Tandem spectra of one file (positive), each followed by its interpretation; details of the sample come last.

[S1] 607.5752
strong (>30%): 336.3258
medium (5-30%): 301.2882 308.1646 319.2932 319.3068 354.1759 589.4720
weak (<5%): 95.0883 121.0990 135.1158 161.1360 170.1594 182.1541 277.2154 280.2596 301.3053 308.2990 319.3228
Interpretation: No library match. Candidate ion formulas, none certain: C38H75N2O3+ (53% of fragment height). Retention time: 8.2 min.

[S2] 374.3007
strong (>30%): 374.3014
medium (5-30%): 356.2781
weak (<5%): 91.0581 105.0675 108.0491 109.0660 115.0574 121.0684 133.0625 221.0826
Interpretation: Ion formula probably C22H41NNaO2+. Another ion of the same compound would help confirm this. Retention time: 8.2 min.

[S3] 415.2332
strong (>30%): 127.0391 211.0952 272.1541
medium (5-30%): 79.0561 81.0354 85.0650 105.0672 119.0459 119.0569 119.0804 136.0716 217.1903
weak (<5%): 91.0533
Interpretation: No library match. Candidate ion formulas, none certain: C22H31N4O4+ (85% of fragment height). By mass alone: 119.0804 C4H11N2O2+. Retention time: 8.3 min.

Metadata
Source given for the study: unidentified soil organisms
Acquired on: TripleTOF 5600
This injection: method: positive mode, TripleTOF 5600; material: soil
Project: Nitrogen deposition soil samples
Keywords: untargeted soil metabolomics
